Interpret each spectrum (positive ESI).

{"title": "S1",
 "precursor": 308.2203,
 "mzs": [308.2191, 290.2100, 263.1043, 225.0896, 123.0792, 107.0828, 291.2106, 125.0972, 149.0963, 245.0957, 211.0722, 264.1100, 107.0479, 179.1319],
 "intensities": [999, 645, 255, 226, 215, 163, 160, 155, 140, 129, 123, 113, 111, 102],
 "ion": ["precursor", "C18H28NO2+ (loss of H2O)", "", "", "C8H11O+", "", "", "C8H13O+", "C10H13O+", "", "", "", "C7H7O+", ""]}
Interpretation: Tentative composition C18H30NO3+. Retention time: 4.3 min.

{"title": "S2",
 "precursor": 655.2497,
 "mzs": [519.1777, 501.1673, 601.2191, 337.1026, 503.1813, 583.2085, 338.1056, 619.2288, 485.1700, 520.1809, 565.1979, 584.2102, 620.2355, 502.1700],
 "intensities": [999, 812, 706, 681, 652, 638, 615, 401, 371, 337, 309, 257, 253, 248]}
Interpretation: Losses from the precursor: 2 H2O to 619.2288, 3 H2O to 601.2191. Tentative formulas, best first: C45H35O5+ 0.23. Retention time: 4.3 min.

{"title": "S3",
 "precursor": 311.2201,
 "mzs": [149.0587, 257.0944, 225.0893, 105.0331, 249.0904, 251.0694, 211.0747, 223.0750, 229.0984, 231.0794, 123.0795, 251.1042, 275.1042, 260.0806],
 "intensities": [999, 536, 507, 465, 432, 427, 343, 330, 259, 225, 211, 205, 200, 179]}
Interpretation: Composition C18H31O4+; not identified further. A better scan would help confirm this. Some main peaks are unassigned, so the spectrum may be mixed. Retention time: 4.3 min.

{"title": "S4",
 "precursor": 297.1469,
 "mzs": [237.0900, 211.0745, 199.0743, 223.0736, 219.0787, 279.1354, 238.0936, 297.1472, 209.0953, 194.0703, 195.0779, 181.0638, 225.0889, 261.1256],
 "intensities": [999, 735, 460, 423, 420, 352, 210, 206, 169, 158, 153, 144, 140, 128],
 "ion": ["C16H13O2+ (loss of C3H8O)", "C14H11O2+ (loss of C5H10O)", "C13H11O2+ (loss of C6H10O)", "C15H11O2+ (loss of C4H10O)", "C16H11O+ (loss of C3H10O2)", "C19H19O2+ (loss of H2O)", "", "precursor", "C15H13O+ (loss of C4H8O2)", "", "C14H11O+", "C13H9O+", "C15H13O2+ (loss of C4H8O)", "C19H17O+ (loss of 2 H2O)"]}
Interpretation: C19H21O3+; most likely C19H20O3 as [M+H]+. No structure assigned. Retention time: 4.3 min.

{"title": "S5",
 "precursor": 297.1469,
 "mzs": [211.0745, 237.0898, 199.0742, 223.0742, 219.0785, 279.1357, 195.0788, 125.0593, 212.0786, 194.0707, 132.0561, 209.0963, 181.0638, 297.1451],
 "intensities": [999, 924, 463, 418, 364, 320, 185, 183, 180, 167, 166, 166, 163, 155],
 "ion": ["C14H11O2+ (loss of C5H10O)", "C16H13O2+ (loss of C3H8O)", "C13H11O2+ (loss of C6H10O)", "C15H11O2+ (loss of C4H10O)", "C16H11O+ (loss of C3H10O2)", "C19H19O2+ (loss of H2O)", "C14H11O+", "C7H9O2+", "", "", "", "C15H13O+ (loss of C4H8O2)", "C13H9O+", "precursor"]}
Interpretation: C19H21O3+; most likely C19H20O3 as [M+H]+. No structure assigned. Retention time: 4.3 min.

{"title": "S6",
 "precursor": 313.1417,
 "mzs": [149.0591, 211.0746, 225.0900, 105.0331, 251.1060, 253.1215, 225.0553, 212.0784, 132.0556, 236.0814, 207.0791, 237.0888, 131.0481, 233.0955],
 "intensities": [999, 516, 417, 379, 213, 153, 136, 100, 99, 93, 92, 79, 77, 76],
 "ion": ["C9H9O2+", "C14H11O2+", "C15H13O2+ (loss of C4H8O2)", "C7H5O+", "C17H15O2+ (loss of C2H6O2)", "C17H17O2+ (loss of C2H4O2)", "C14H9O3+ (loss of C5H12O)", "", "", "", "C15H11O+", "C16H13O2+ (loss of C3H8O2)", "C9H7O+", "C17H13O+ (loss of C2H8O3)"]}
Interpretation: Tentative composition C19H21O4+. Retention time: 4.3 min.

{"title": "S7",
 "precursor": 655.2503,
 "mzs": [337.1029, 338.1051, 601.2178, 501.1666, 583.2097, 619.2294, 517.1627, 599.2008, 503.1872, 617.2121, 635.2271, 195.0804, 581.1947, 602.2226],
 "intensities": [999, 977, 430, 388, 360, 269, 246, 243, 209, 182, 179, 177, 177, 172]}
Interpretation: Losses from the precursor: 2 H2O to 619.2294, 3 H2O to 601.2178. Retention time: 4.4 min.

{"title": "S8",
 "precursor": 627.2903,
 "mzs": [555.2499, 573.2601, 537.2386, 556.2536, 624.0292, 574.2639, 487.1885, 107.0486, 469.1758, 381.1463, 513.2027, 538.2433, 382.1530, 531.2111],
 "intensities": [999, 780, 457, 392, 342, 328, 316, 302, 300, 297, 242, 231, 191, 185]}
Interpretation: Losses from the precursor: 3 H2O to 573.2601. Retention time: 4.4 min.

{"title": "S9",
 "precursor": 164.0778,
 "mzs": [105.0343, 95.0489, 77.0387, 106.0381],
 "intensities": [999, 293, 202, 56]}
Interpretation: Composition C10H11O2+; not identified further. What was isolated is the M+1 isotope of that ion. Retention time: 4.5 min.

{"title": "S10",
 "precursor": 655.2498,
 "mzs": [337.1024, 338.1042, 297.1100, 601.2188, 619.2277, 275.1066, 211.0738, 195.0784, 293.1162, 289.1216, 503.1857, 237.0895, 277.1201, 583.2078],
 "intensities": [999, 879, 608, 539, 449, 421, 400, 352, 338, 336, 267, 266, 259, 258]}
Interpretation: Losses from the precursor: 2 H2O to 619.2277, 3 H2O to 601.2188. Tentative formulas, best first: C36H40NaO10+ 0.35; C33H39N2O12+ 0.11. Retention time: 4.5 min.

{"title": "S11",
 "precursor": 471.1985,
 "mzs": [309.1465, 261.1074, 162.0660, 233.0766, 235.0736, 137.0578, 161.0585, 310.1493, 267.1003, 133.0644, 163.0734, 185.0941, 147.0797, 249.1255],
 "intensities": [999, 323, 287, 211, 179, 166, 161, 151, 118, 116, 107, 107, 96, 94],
 "ion": ["C18H22NaO3+", "C13H18NaO4+", "", "C11H14NaO4+", "", "", "", "", "", "C9H9O+", "", "", "", ""]}
Interpretation: C24H32NaO8+; most likely C24H32O8 as [M+Na]+. No structure assigned. A better scan would help confirm this. Retention time: 4.5 min.

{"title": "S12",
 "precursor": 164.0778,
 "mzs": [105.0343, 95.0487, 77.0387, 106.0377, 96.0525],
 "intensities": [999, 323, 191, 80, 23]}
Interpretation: Composition C10H11O2+; not identified further. What was isolated is the M+1 isotope of that ion. Retention time: 4.5 min.

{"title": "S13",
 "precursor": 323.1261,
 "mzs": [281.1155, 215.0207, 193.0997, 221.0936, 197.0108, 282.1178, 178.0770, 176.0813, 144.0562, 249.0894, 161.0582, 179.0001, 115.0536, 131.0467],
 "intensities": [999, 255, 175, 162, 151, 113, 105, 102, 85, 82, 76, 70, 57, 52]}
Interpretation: Likely calcium adduct ion: CaC17H24O2Na+. Retention time: 4.5 min.

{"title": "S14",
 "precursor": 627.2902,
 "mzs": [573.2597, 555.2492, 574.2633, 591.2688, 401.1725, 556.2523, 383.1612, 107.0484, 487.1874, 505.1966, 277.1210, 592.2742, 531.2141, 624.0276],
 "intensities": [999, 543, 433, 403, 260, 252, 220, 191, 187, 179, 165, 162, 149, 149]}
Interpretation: Losses from the precursor: 2 H2O to 591.2688, 3 H2O to 573.2597. Tentative formulas, best first: C33H43N2O10+ 0.14. Retention time: 4.6 min.

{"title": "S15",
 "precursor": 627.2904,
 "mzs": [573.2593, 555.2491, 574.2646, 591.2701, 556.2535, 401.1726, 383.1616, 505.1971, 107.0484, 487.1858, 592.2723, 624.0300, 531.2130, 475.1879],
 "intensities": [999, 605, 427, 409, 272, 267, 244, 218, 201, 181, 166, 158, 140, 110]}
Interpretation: Losses from the precursor: 2 H2O to 591.2701, 3 H2O to 573.2593. Tentative formulas, best first: C33H43N2O10+ 0.15. Retention time: 4.6 min.

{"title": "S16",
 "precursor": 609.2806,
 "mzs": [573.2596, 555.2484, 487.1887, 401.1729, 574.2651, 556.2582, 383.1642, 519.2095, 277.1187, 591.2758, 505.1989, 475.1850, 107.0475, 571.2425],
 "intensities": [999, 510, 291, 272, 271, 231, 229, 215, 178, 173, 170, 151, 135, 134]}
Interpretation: Losses from the precursor: 2 H2O to 573.2596, 3 H2O to 555.2484. Retention time: 4.6 min.

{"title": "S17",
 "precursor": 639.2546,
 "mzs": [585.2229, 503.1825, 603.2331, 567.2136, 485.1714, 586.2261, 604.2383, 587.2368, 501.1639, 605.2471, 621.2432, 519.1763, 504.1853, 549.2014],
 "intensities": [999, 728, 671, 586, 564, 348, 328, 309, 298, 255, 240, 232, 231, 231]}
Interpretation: Losses from the precursor: H2O to 621.2432, 2 H2O to 603.2331, 3 H2O to 585.2229. Tentative formulas, best first: C33H39N2O11+ 0.16. Retention time: 4.7 min.

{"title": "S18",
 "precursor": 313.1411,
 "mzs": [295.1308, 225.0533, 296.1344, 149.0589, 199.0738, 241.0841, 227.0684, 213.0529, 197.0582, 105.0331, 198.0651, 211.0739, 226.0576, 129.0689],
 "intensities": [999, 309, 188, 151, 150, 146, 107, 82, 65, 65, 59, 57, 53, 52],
 "ion": ["C19H19O3+ (loss of H2O)", "C14H9O3+ (loss of C5H12O)", "", "C9H9O2+", "C13H11O2+", "C15H13O3+ (loss of C4H8O)", "C14H11O3+ (loss of C5H10O)", "C13H9O3+", "C13H9O2+", "C7H5O+", "", "C14H11O2+", "", "C10H9+"]}
Interpretation: C19H21O4+; most likely C19H20O4 as [M+H]+. No structure assigned. Retention time: 4.7 min.

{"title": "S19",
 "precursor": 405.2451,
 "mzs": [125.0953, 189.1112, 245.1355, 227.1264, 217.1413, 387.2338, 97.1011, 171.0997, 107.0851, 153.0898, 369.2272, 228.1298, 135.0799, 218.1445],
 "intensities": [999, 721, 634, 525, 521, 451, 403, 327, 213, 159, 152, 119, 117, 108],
 "ion": ["C8H13O+", "C9H17O4+", "C12H21O5+", "C12H19O4+", "C11H21O4+", "C20H35O7+ (loss of H2O)", "C7H13+", "C9H15O3+", "C8H11+", "C9H13O2+", "C20H33O6+ (loss of 2 H2O)", "", "C9H11O+", ""]}
Interpretation: Tentative composition C20H37O8+. Retention time: 4.7 min.

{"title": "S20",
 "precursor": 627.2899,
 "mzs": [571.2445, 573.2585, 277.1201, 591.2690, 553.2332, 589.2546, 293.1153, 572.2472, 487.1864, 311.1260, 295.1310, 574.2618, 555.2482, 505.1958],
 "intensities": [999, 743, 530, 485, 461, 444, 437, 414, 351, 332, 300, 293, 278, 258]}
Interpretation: Losses from the precursor: 2 H2O to 591.2690, 3 H2O to 573.2585. Tentative formulas, best first: C33H43N2O10+ 0.12. Retention time: 4.8 min.

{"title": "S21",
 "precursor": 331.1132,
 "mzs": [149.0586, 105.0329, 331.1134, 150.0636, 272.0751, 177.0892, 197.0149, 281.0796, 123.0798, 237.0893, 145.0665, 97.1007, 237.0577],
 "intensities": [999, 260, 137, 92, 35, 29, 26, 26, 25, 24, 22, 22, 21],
 "ion": ["", "C7H5O+", "precursor", "", "", "", "", "", "", "", "", "", ""]}
Interpretation: C16H20NaO6+; most likely C16H20O6 as [M+Na]+. No structure assigned. Retention time: 4.8 min.
Candidates for C16H20O6 [M+Na]+, with the chance of each: 2-[2-(2-prop-2-enoyloxyethoxy)ethoxy]ethyl benzoate, C=CC(=O)OCCOCCOCCOC(=O)c1ccccc1: 0.09; CCOC(=O)CC1(C2(c3ccccc3)OCCO2)OCCO1: 0.08; not listed: 0.83

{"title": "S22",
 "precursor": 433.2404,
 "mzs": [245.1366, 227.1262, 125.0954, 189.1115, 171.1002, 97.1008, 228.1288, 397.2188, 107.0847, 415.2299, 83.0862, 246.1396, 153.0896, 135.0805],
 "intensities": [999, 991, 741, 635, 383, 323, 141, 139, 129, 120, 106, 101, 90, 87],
 "ion": ["C12H21O5+", "C12H19O4+", "C8H13O+", "C9H17O4+", "C9H15O3+", "C7H13+", "", "C21H33O7+ (loss of 2 H2O)", "C8H11+", "C21H35O8+ (loss of H2O)", "C6H11+", "", "C9H13O2+", "C9H11O+"]}
Interpretation: Tentative composition C21H37O9+. Retention time: 4.8 min.

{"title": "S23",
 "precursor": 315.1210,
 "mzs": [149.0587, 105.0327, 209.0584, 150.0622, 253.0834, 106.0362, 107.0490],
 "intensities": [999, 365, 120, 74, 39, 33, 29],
 "ion": ["C9H9O2+", "C7H5O+", "C14H9O2+", "", "", "", ""]}
Interpretation: C18H19O5+; most likely C18H18O5 as [M+H]+. No structure assigned. A better scan would help confirm this. Retention time: 4.9 min.

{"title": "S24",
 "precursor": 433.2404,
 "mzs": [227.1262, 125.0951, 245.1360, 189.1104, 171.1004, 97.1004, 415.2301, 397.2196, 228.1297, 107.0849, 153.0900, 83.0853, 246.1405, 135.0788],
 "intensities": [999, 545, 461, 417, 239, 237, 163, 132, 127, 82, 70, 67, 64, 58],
 "ion": ["C12H19O4+", "C8H13O+", "C12H21O5+", "C9H17O4+", "C9H15O3+", "C7H13+", "C21H35O8+ (loss of H2O)", "C21H33O7+ (loss of 2 H2O)", "", "C8H11+", "C9H13O2+", "C6H11+", "", "C9H11O+"]}
Interpretation: Tentative composition C21H37O9+. Retention time: 4.9 min.

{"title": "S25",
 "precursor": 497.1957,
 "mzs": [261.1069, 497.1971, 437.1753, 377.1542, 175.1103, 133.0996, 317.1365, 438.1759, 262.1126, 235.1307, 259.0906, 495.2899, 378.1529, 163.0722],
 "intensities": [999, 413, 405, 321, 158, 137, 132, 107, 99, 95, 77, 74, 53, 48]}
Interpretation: Likely metal adduct ion. Retention time: 4.9 min.

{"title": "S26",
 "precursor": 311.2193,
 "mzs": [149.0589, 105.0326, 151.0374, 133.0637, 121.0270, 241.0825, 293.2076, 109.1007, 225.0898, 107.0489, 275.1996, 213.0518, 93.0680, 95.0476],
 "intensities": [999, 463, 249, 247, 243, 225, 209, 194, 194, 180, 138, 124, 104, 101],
 "ion": ["C9H9O2+", "C7H5O+", "C8H7O3+", "C9H9O+", "C7H5O2+", "", "C18H29O3+ (loss of H2O)", "C8H13+", "", "C7H7O+", "C18H27O2+ (loss of 2 H2O)", "", "C7H9+", "C6H7O+"]}
Interpretation: Composition C18H31O4+; not identified further. A better scan would help confirm this. Retention time: 4.9 min.

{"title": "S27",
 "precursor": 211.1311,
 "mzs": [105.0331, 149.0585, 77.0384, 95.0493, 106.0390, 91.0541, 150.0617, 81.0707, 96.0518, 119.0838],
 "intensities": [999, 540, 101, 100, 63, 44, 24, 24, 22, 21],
 "ion": ["C7H5O+", "C9H9O2+ (loss of C3H10O)", "C6H5+", "C6H7O+", "", "C7H7+", "", "", "", ""]}
Interpretation: Tentative composition C12H19O3+. A better scan would help confirm this. Retention time: 4.9 min.

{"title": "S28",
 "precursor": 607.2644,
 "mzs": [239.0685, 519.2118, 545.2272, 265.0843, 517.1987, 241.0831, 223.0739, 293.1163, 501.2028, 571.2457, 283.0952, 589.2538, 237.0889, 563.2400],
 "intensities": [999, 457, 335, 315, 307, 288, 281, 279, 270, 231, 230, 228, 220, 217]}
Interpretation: Losses from the precursor: H2O to 589.2538, 2 H2O to 571.2457. Tentative formulas, best first: C38H39O7+ 0.31; C33H39N2O9+ 0.17. Retention time: 4.9 min.

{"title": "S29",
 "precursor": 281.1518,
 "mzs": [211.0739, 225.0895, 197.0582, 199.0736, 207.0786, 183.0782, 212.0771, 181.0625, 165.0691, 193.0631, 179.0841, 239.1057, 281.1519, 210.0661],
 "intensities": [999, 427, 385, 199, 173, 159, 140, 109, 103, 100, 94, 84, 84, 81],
 "ion": ["C14H11O2+ (loss of C5H10)", "C15H13O2+ (loss of C4H8)", "C13H9O2+ (loss of C6H12)", "C13H11O2+ (loss of C6H10)", "C15H11O+ (loss of C4H10O)", "C13H11O+ (loss of C6H10O)", "", "C13H9O+", "C13H9+", "C14H9O+ (loss of C5H12O)", "C14H11+", "C16H15O2+ (loss of C3H6)", "precursor", ""]}
Interpretation: C19H21O2+; most likely C19H20O2 as [M+H]+. No structure assigned. Retention time: 5.0 min.

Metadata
Species: Homo sapiens
Acquired on: maXis
Preparation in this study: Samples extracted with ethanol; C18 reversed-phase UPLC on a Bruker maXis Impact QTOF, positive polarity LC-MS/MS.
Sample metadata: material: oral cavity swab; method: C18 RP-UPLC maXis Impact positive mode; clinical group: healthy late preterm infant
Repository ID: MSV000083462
